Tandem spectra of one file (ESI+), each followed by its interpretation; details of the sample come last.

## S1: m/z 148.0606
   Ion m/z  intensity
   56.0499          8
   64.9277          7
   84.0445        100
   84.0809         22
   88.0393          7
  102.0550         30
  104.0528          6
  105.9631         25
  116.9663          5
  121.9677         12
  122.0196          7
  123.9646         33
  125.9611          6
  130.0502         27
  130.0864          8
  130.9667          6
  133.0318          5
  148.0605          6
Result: [M+H]+ of C5H9NO4, probably glutamic acid, NC(CCC(=O)O)C(=O)O. Estimated probability 0.83. Retention time: 1.5 min.
Candidates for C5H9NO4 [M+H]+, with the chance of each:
glutamic acid, NC(CCC(=O)O)C(=O)O: 0.83
other: 0.17
Fragment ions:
56.0499 C3H6N+ (loss of C2H4O4)
84.0445 C4H6NO+ (loss of CH2O2 + H2O)
88.0393 C3H6NO2+ (loss of C2H4O2)
102.0550 C4H8NO2+ (loss of CH2O2)
130.0502 C5H8NO3+ (loss of H2O)
148.0605 C5H10NO4+ precursor

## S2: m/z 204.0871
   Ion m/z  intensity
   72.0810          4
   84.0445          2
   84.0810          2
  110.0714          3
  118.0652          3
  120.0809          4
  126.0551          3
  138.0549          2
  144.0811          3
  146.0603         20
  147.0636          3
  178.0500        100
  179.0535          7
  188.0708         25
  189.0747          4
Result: Ion formula probably C8H14NO5+. A better scan would help confirm this. Much of the strong signal is not assigned to this ion. Retention time: 1.5 min.

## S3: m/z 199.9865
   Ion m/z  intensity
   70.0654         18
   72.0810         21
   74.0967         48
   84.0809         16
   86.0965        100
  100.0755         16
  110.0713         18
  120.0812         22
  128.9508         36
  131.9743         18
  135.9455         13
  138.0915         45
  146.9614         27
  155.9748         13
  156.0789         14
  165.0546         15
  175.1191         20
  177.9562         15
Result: Reads as iron adduct ion (FeC5H8N2O3+). A better scan would help confirm this. Estimated probability 0.90. Retention time: 1.5 min.

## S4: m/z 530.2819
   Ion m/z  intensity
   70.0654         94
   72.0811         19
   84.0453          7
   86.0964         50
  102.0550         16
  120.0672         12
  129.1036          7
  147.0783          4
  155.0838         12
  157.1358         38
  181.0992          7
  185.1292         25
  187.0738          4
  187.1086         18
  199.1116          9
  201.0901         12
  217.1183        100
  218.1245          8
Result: Ion formula probably C23H40N5O9+. Estimated probability 0.90. Retention time: 1.5 min.
Fragment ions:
70.0654 C4H8N+
72.0811 C4H10N+
84.0453 C4H6NO+
86.0964 C5H12N+
102.0550 C4H8NO2+
120.0672 C7H8N2+•
185.1292 C9H17N2O2+
187.1086 C8H15N2O3+
199.1116 C14H15O+
201.0901 C13H13O2+
217.1183 C9H17N2O4+

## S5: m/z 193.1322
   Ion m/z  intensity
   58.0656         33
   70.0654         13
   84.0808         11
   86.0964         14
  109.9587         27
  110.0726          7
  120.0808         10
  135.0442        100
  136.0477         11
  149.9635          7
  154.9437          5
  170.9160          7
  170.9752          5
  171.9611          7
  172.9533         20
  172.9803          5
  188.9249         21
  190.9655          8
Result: Ion formula probably C9H18N2NaO+. This ion alone may not settle the call. Much of the strong signal is not assigned to this ion. Retention time: 1.5 min.

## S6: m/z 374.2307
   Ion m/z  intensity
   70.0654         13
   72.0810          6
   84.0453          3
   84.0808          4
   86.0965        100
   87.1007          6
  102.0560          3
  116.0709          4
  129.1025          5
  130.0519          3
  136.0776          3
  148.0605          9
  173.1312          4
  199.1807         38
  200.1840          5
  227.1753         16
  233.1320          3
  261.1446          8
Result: Tentatively Ile-Ile-Glu, CCC(C)C(N)C(=O)NC(C(=O)NC(CCC(=O)O)C(=O)O)C(C)CC or a related isomer (C17H31N3O6, [M+H]+). Estimated probability 0.51. Retention time: 1.5 min.
Candidates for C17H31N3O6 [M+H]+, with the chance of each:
Ile-Ile-Glu, CCC(C)C(N)C(=O)NC(C(=O)NC(CCC(=O)O)C(=O)O)C(C)CC: 0.16
Leu-Leu-Glu, CC(C)CC(N)C(=O)NC(CC(C)C)C(=O)NC(CCC(=O)O)C(=O)O: 0.10
Ile-Leu-Glu, CCC(C)C(N)C(=O)NC(CC(C)C)C(=O)NC(CCC(=O)O)C(=O)O: 0.07
Leu-Ile-Glu, CCC(C)C(NC(=O)C(N)CC(C)C)C(=O)NC(CCC(=O)O)C(=O)O: 0.05
other: 0.62
Fragment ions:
70.0654 C4H8N+
72.0810 C4H10N+
86.0965 C5H12N+
129.1025 C6H13N2O+
148.0605 C5H10NO4+
199.1807 C11H23N2O+
227.1753 C12H23N2O2+
261.1446 C11H21N2O5+

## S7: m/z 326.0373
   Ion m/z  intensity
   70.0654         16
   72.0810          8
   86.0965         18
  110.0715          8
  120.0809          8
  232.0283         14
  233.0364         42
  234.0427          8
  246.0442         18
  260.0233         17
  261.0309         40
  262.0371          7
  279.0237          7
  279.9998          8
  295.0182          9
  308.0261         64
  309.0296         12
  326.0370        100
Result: [M+H]+ of C11H11N5O3S2, probably Urothion, CSc1c(C(O)CO)sc2nc3nc(N)[nH]c(=O)c3nc12. Class: Pteridines and derivatives. Estimated probability 0.77. Retention time: 1.5 min.
Candidates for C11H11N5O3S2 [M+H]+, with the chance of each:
Urothion, CSc1c(C(O)CO)sc2nc3nc(N)[nH]c(=O)c3nc12: 0.77
other: 0.23
Fragment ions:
70.0654 C4H8N+
110.0715 C5H8N3+
120.0809 C8H10N+
232.0283 C9H6N5OS+ (loss of C2H6O2S)
246.0442 C10H8N5OS+ (loss of CH4O2S)
260.0233 C10H6N5O2S+ (loss of CH6OS)
261.0309 C10H7N5O2S+•
279.0237 C10H9N5OS2+•
295.0182 C10H9N5O2S2+•
308.0261 C11H10N5O2S2+ (loss of H2O)
326.0370 C11H12N5O3S2+ precursor

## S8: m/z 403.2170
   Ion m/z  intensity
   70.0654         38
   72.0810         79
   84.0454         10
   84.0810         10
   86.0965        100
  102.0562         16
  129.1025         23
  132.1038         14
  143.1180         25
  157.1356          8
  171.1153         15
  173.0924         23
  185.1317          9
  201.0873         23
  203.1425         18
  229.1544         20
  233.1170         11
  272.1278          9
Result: Ion formula probably C17H31N4O7+. Estimated probability 0.53. Retention time: 1.6 min.
Fragment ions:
70.0654 C4H8N+
72.0810 C4H10N+
84.0454 C4H6NO+
84.0810 C5H10N+
86.0965 C5H12N+
102.0562 C4H8NO2+
129.1025 C6H13N2O+
143.1180 C7H15N2O+
173.0924 C7H13N2O3+
185.1317 C14H17+
201.0873 C8H13N2O4+
203.1425 C14H19O+
229.1544 C11H21N2O3+
233.1170 C14H17O3+
272.1278 C16H18NO3+

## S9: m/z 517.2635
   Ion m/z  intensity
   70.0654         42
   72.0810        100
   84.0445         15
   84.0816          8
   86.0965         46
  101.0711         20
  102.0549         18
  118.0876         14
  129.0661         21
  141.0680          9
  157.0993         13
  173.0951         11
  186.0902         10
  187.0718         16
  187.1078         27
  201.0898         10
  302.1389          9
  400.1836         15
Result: Fragments with one fitting formula: 102.0549 C4H8NO2+, 101.0711 C4H9N2O+, 86.0965 C5H12N+, 84.0816 C5H10N+, 84.0445 C4H6NO+, 72.0810 C4H10N+, 70.0654 C4H8N+. Often a marker: 86.0965 (leucine or isoleucine immonium), 84.0445 (glutamate or glutamine fragment), 70.0654 (proline immonium); isomers are possible. Retention time: 1.6 min.

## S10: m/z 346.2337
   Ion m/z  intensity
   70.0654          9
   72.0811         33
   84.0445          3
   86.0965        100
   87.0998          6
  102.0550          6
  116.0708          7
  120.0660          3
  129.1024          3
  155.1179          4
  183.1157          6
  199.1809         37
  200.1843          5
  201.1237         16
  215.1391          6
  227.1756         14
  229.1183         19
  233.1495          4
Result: Tentatively Leu-Thr-Ile, CCC(C)C(NC(=O)C(NC(=O)C(N)CC(C)C)C(C)O)C(=O)O or a related isomer (C16H31N3O5, [M+H]+). Estimated probability 0.51. Retention time: 1.6 min.
Fragment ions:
70.0654 C4H8N+
72.0811 C4H10N+
86.0965 C5H12N+
102.0550 C4H8NO2+
116.0708 C5H10NO2+
183.1157 C14H15+
199.1809 C11H23N2O+
201.1237 C9H17N2O3+
215.1391 C10H19N2O3+
227.1756 C12H23N2O2+
229.1183 C10H17N2O4+

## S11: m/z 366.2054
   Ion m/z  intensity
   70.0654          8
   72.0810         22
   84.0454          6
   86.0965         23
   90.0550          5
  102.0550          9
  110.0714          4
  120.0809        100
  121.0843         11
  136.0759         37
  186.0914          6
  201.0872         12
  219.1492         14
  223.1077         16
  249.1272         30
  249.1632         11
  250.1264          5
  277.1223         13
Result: Tentatively Val-Phe-Thr, CC(C)C(N)C(=O)NC(Cc1ccccc1)C(=O)NC(C(=O)O)C(C)O or a related isomer (C18H27N3O5, [M+H]+). Class: Polypeptides. Estimated probability 0.69. Retention time: 1.6 min.
Candidates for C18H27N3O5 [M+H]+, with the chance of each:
Val-Phe-Thr, CC(C)C(N)C(=O)NC(Cc1ccccc1)C(=O)NC(C(=O)O)C(C)O: 0.69
other: 0.31
Fragment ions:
70.0654 C4H8N+
72.0810 C4H10N+
84.0454 C4H6NO+
86.0965 C5H12N+
90.0550 C3H8NO2+
102.0550 C4H8NO2+
110.0714 C5H8N3+
120.0809 C8H10N+
136.0759 C8H10NO+
186.0914 C12H12NO+
201.0872 C8H13N2O4+
219.1492 C13H19N2O+
223.1077 C11H15N2O3+
249.1272 C16H15N3+•

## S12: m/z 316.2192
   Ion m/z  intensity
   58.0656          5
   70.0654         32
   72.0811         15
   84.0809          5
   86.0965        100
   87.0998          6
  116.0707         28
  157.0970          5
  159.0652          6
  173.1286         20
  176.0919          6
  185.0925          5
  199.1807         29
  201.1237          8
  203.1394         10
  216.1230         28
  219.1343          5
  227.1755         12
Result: Fragments with one fitting formula: 116.0707 C5H10NO2+, 86.0965 C5H12N+, 72.0811 C4H10N+, 70.0654 C4H8N+. Often a marker: 86.0965 (leucine or isoleucine immonium), 70.0654 (proline immonium); isomers are possible. Retention time: 1.6 min.

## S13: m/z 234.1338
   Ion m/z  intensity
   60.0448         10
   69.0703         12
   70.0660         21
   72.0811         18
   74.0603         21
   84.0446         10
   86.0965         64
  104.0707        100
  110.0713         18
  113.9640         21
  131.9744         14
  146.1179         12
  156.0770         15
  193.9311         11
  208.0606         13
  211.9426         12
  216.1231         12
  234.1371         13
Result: [M+H]+ of C10H19NO5; best candidate, uncertain: Methyl pantothenate, COC(=O)CCNC(=O)C(O)C(C)(C)CO. Class: Carboxylic acids and derivatives. Estimated probability 0.53. Retention time: 1.6 min.
Candidates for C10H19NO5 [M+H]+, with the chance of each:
Methyl pantothenate, COC(=O)CCNC(=O)C(O)C(C)(C)CO: 0.53
CC(CC(=O)O)NC(=O)C(O)C(C)(C)CO: 0.03
other: 0.44
Fragment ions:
60.0448 C2H6NO+
69.0703 C5H9+
70.0660 C4H8N+
72.0811 C4H10N+
74.0603 C3H8NO+
84.0446 C4H6NO+
86.0965 C5H12N+
104.0707 C4H10NO2+
146.1179 C7H16NO2+ (loss of C3H4O3)
216.1231 C10H18NO4+ (loss of H2O)

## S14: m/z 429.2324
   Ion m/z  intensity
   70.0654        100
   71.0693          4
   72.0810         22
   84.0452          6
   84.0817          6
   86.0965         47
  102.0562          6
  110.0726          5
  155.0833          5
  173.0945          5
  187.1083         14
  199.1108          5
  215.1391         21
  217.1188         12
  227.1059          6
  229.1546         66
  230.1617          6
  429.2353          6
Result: Ion formula probably C19H33N4O7+. A better scan would help confirm this. Estimated probability 0.63. Retention time: 1.6 min.
Fragment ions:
70.0654 C4H8N+
72.0810 C4H10N+
84.0452 C4H6NO+
84.0817 C5H10N+
86.0965 C5H12N+
187.1083 C8H15N2O3+
199.1108 C14H15O+
215.1391 C10H19N2O3+
217.1188 C9H17N2O4+
227.1059 C15H15O2+
229.1546 C11H21N2O3+
429.2353 C19H33N4O7+ precursor

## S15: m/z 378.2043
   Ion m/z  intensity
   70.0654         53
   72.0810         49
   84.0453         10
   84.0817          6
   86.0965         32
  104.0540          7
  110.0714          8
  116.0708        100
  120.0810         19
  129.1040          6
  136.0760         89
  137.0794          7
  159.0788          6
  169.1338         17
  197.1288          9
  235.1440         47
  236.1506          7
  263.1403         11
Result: Tentatively Val-Tyr-Pro, CC(C)C(N)C(=O)NC(Cc1ccc(O)cc1)C(=O)N1CCCC1C(=O)O or a related isomer (C19H27N3O5, [M+H]+). Estimated probability 0.52. Retention time: 1.6 min.
Candidates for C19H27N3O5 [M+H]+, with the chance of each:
Val-Tyr-Pro, CC(C)C(N)C(=O)NC(Cc1ccc(O)cc1)C(=O)N1CCCC1C(=O)O: 0.25
Tyr-Val-Pro, CC(C)C(NC(=O)C(N)Cc1ccc(O)cc1)C(=O)N1CCCC1C(=O)O: 0.21
other: 0.54
Fragment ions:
70.0654 C4H8N+
72.0810 C4H10N+
84.0453 C4H6NO+
84.0817 C5H10N+
86.0965 C5H12N+
110.0714 C5H8N3+
116.0708 C5H10NO2+
120.0810 C8H10N+
136.0760 C8H10NO+
169.1338 C9H17N2O+
197.1288 C10H17N2O2+
235.1440 C13H19N2O2+
236.1506 C10H22NO5+
263.1403 C14H19N2O3+

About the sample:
Sample origin: Mus musculus
Acquired on: Q-Exactive
Preparation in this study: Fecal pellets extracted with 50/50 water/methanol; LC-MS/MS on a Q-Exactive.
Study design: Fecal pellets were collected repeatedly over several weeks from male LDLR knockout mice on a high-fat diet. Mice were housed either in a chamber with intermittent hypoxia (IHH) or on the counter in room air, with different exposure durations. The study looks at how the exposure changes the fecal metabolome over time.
Latitude and longitude as deposited: 32.84 N, 117.26 W
Setting: In chamber
Time: collection 8
Genotype: LDLR knockout
Extract: 50/50 water/methanol
Material: feces
Treatment: intermittent hypoxia (IHH)
Dose: 6 weeks
Medium: high-fat diet
Cage: 5
Project: Mouse Fecal Metabolites
